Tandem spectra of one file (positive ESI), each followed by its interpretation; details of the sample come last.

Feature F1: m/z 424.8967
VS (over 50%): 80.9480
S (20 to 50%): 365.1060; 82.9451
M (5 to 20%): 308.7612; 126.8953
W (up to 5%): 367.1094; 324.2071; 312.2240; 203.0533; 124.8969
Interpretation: Reads as inorganic or metal-containing ion. Eluted at 0.6 min.

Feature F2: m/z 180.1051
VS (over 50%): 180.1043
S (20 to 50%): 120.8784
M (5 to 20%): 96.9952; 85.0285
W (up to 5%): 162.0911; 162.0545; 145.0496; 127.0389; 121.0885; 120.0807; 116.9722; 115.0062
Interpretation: Not annotated. Eluted at 0.6 min.

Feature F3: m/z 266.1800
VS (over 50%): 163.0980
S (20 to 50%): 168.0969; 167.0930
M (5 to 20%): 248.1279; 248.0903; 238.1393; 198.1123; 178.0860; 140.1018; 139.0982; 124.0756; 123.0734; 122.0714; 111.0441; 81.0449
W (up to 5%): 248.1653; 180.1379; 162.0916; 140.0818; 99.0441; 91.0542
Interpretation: Not annotated. Eluted at 0.7 min.

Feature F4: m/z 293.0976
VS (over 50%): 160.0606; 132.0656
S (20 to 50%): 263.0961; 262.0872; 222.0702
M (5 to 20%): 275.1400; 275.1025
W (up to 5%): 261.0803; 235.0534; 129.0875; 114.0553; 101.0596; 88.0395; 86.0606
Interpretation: Small ions: 160.0606 C6H10NO4+, 132.0656 C5H10NO3+. Eluted at 0.7 min.

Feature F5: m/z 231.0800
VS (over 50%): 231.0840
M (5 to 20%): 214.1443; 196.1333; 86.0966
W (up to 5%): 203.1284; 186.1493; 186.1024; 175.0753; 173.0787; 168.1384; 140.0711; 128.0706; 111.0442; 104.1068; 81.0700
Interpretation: Small ions: 140.0711 C7H10NO2+, 128.0706 C6H10NO2+, 111.0442 C6H7O2+, 104.1068 C5H14NO+, 86.0966 C5H12N+, 81.0700 C6H9+. Commonly read as 86.0966 (leucine or isoleucine immonium), though other structures fit. Eluted at 0.7 min.

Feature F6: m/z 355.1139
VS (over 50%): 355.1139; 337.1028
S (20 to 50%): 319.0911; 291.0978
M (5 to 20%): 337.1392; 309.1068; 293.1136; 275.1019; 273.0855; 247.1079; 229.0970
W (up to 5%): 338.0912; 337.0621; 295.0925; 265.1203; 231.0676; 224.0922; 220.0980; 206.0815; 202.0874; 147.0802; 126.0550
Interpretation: C15H19N2O8+; most likely C15H18N2O8 as [M+H]+. No structure assigned. Eluted at 1.0 min.
Structure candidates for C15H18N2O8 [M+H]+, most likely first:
- 8% O=C(O)CCCC(NC=CC1=CC(C(=O)O)=NC(C(=O)O)C1)C(=O)O (in silico)
- 4% Nc1c(CC(=O)O)c(N)c(CC(=O)O)c(CC(=O)O)c1CCC(=O)O
- 3% Nc1c(CCC(=O)O)c(CC(=O)O)c(N)c(CC(=O)O)c1CC(=O)O
- 85% none of these
Assigned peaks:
- 355.1139 = C15H19N2O8+ precursor
- 337.1028 = C15H17N2O7+ (loss of H2O)
- 293.1136 = C14H17N2O5+ (loss of CH2O3)
- 291.0978 = C14H15N2O5+ (loss of CH2O2 + H2O)
- 275.1019 = C14H15N2O4+ (loss of CH4O4)
- 273.0855 = C11H15NO7+•
- 247.1079 = C13H15N2O3+
- 229.0970 = C13H13N2O2+
- 206.0815 = C11H12NO3+

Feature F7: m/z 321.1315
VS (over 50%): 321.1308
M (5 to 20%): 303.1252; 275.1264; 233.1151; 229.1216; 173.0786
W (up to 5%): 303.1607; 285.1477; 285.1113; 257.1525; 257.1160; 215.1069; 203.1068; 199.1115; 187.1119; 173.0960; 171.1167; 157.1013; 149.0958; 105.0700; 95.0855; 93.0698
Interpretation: Mass differences fit 2 H2O to 285.1113, CH2O2 to 275.1264, CH2O2 + H2O to 257.1160. Small ions: 171.1167 C13H15+, 157.1013 C12H13+, 149.0958 C10H13O+, 105.0700 C8H9+, 95.0855 C7H11+, 93.0698 C7H9+. Eluted at 4.7 min.

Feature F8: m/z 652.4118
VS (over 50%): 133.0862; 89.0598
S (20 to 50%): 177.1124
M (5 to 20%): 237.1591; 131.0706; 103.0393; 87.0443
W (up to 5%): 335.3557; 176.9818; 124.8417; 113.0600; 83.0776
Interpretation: Likely HO-PEG14-OH, OCCOCCOCCOCCOCCOCCOCCOCCOCCOCCOCCOCCOCCOCCO (C28H58O15, [M+NH4]+). Likely class: Organooxygen compounds. Eluted at 4.7 min.
Structure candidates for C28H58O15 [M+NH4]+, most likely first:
- 85% HO-PEG14-OH, OCCOCCOCCOCCOCCOCCOCCOCCOCCOCCOCCOCCOCCOCCO
- 15% none of these
Assigned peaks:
- 177.1124 = C8H17O4+ (*CCOCCOCCOCCO)
- 133.0862 = C6H13O3+ (*CCOCCOCCO)
- 131.0706 = C6H11O3+
- 103.0393 = C4H7O3+
- 89.0598 = C4H9O2+ (*CCOCCO)
- 87.0443 = C4H7O2+

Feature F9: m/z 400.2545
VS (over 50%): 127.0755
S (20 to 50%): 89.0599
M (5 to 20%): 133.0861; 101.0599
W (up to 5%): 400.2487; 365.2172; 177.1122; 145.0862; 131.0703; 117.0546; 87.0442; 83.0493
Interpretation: C17H38NO9+; most likely C17H34O9 as [M+NH4]+. No structure assigned. This scan alone may not settle the call. Eluted at 4.8 min.
Assigned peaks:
- 133.0861 = C6H13O3+
- 127.0755 = C7H11O2+
- 101.0599 = C5H9O2+
- 89.0599 = C4H9O2+

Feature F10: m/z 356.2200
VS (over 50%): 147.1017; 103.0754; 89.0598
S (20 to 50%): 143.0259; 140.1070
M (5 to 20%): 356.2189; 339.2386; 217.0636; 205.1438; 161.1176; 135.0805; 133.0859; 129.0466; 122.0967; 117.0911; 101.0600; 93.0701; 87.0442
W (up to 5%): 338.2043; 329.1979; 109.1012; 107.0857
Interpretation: Small ions: 161.1176 C8H17O3+, 147.1017 C7H15O3+, 140.1070 C8H14NO+, 135.0805 C9H11O+, 133.0859 C6H13O3+, 122.0967 C8H12N+, 117.0911 C6H13O2+, 103.0754 C5H11O2+, 101.0600 C5H9O2+, 93.0701 C7H9+, 89.0598 C4H9O2+, 87.0442 C4H7O2+. Commonly read as 89.0598 (polyethylene glycol unit), though other structures fit. Eluted at 5.1 min.

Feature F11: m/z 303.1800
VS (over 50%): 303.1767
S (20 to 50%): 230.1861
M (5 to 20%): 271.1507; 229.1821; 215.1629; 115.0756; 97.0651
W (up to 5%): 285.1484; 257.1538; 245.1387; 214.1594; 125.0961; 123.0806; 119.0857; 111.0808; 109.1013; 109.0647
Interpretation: Best ion formula, uncertain: C15H27O6+. The call may need more than this one scan. Eluted at 5.3 min.

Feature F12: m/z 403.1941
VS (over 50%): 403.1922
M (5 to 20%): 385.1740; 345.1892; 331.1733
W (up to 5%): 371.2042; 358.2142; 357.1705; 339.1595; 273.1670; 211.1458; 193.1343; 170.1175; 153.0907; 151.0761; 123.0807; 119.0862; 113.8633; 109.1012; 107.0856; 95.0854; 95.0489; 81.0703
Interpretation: Small ions: 170.1175 C9H16NO2+, 123.0807 C8H11O+, 109.1012 C8H13+, 107.0856 C8H11+, 95.0854 C7H11+, 95.0489 C6H7O+, 81.0703 C6H9+. Eluted at 6.0 min.

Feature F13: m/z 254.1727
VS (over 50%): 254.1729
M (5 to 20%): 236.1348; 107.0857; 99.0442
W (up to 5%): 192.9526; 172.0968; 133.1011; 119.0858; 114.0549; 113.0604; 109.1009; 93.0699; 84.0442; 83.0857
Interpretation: [M+Na]+ of C12H25NO3; best candidate, uncertain: N,N-bis(2-hydroxyethyl)octanamide, CCCCCCCC(=O)N(CCO)CCO. Likely class: Fatty Acyls. This ion alone may not settle the call. Eluted at 6.5 min.
Assigned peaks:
- 254.1729 = C12H25NNaO3+ precursor
- 133.1011 = C10H13+
- 119.0858 = C9H11+
- 114.0549 = C5H8NO2+
- 113.0604 = C6H9O2+
- 109.1009 = C8H13+
- 107.0857 = C8H11+
- 99.0442 = C5H7O2+
- 93.0699 = C7H9+
- 84.0442 = C4H6NO+
- 83.0857 = C6H11+

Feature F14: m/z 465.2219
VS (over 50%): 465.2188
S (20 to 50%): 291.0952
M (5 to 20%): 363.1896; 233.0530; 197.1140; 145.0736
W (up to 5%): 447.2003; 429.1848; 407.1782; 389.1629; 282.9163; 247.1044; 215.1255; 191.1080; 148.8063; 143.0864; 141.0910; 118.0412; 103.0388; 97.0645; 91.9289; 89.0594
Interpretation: Small ions: 141.0910 C8H13O2+, 103.0388 C4H7O3+, 97.0645 C6H9O+, 89.0594 C4H9O2+. Eluted at 6.8 min.

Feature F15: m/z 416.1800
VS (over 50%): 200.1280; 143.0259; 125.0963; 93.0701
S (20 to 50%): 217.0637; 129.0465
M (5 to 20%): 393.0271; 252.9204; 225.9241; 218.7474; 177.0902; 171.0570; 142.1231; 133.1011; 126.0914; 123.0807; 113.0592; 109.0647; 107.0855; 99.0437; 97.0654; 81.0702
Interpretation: Small ions: 142.1231 C8H16NO+, 133.1011 C10H13+, 126.0914 C7H12NO+, 125.0963 C8H13O+, 123.0807 C8H11O+, 109.0647 C7H9O+, 107.0855 C8H11+, 99.0437 C5H7O2+, 93.0701 C7H9+, 81.0702 C6H9+. Eluted at 7.0 min.

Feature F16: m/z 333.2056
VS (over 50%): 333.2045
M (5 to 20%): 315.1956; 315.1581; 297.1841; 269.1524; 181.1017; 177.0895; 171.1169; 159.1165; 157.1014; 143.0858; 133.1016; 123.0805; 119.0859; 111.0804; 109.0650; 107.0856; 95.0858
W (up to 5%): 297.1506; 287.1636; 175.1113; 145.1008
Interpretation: C20H29O4+; most likely C20H28O4 as [M+H]+. No structure assigned. Eluted at 7.5 min.
Assigned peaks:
- 333.2045 = C20H29O4+ precursor
- 315.1956 = C20H27O3+ (loss of H2O)
- 287.1636 = C18H23O3+ (loss of C2H6O)
- 181.1017 = C14H13+
- 175.1113 = C12H15O+
- 171.1169 = C13H15+
- 159.1165 = C12H15+
- 157.1014 = C12H13+
- 145.1008 = C11H13+
- 143.0858 = C11H11+
- 133.1016 = C10H13+
- 123.0805 = C8H11O+
- 119.0859 = C9H11+
- 111.0804 = C7H11O+
- 109.0650 = C7H9O+
- 107.0856 = C8H11+
- 95.0858 = C7H11+

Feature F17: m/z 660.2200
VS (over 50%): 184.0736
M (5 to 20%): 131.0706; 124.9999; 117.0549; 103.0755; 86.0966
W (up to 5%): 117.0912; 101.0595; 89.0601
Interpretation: Ranked ion formulas (unconfirmed): C37H35NNaO9+, score 0.34. Small ions: 131.0706 C6H11O3+, 117.0549 C5H9O3+, 103.0755 C5H11O2+, 86.0966 C5H12N+. Eluted at 8.4 min.

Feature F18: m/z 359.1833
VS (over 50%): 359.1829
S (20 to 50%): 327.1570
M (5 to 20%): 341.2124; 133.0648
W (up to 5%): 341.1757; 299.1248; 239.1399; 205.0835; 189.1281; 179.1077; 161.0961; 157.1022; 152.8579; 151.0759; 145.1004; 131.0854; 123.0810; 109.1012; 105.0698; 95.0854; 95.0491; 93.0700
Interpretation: Best ion formula, uncertain: C19H28NaO5+. Eluted at 8.7 min.
Assigned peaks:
- 359.1829 = C19H28NaO5+ precursor
- 327.1570 = C18H24NaO4+ (loss of CH4O)
- 205.0835 = C10H14NaO3+
- 179.1077 = C11H15O2+
- 161.0961 = C11H13O+
- 145.1004 = C11H13+
- 133.0648 = C9H9O+
- 109.1012 = C8H13+
- 95.0491 = C6H7O+
- 93.0700 = C7H9+

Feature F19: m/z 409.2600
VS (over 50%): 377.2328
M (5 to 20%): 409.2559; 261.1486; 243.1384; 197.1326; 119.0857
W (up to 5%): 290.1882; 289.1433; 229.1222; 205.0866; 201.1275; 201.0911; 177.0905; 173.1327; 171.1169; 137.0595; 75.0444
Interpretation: Ranked ion formulas (unconfirmed): C24H33N4O2+, score 0.26. Small ions: 119.0857 C9H11+. Eluted at 9.1 min.

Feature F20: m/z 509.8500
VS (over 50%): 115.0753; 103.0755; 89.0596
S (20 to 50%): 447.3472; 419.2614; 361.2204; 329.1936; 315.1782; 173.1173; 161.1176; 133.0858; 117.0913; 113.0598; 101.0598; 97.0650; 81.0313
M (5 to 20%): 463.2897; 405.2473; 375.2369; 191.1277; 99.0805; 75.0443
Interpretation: Small ions: 173.1173 C9H17O3+, 161.1176 C8H17O3+, 133.0858 C6H13O3+, 117.0913 C6H13O2+, 115.0753 C6H11O2+, 113.0598 C6H9O2+, 103.0755 C5H11O2+, 101.0598 C5H9O2+, 99.0805 C6H11O+, 97.0650 C6H9O+, 89.0596 C4H9O2+, 75.0443 C3H7O2+. Commonly read as 133.0858 (polyethylene glycol unit), 89.0596 (polyethylene glycol unit), though other structures fit. Eluted at 9.5 min.

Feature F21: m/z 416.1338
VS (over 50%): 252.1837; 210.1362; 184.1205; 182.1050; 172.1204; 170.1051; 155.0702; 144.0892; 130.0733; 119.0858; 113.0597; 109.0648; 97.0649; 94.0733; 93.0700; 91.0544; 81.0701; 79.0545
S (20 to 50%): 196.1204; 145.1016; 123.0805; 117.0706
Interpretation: Small ions: 155.0702 C8H11O3+, 145.1016 C11H13+, 123.0805 C8H11O+, 119.0858 C9H11+, 113.0597 C6H9O2+, 109.0648 C7H9O+, 97.0649 C6H9O+, 93.0700 C7H9+, 91.0544 C7H7+, 81.0701 C6H9+, 79.0545 C6H7+. Commonly read as 91.0544 (benzyl or tropylium), though other structures fit. Eluted at 9.5 min.

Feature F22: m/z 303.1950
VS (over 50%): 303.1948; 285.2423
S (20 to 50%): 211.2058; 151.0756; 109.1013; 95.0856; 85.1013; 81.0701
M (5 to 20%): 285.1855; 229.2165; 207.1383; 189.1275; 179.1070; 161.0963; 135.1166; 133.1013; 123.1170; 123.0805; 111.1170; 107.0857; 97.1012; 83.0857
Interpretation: Ion formula C19H27O3+; adduct and structure open. Eluted at 9.6 min.
Assigned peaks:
- 303.1948 = C19H27O3+ precursor
- 285.1855 = C19H25O2+ (loss of H2O)
- 207.1383 = C13H19O2+ (loss of C6H8O)
- 189.1275 = C13H17O+
- 179.1070 = C11H15O2+
- 161.0963 = C11H13O+
- 151.0756 = C9H11O2+
- 135.1166 = C10H15+
- 133.1013 = C10H13+
- 123.1170 = C9H15+
- 123.0805 = C8H11O+
- 111.1170 = C8H15+
- 109.1013 = C8H13+
- 107.0857 = C8H11+
- 97.1012 = C7H13+
- 95.0856 = C7H11+
- 85.1013 = C6H13+
- 83.0857 = C6H11+
- 81.0701 = C6H9+

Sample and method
Organism or sample type: Pseudo-nitzschia subpacifica
MS platform: Q-Exactive
Extract: unfiltered
Material: culture dissolved organic matter
Study: Pseudonitzschia Metabolomes
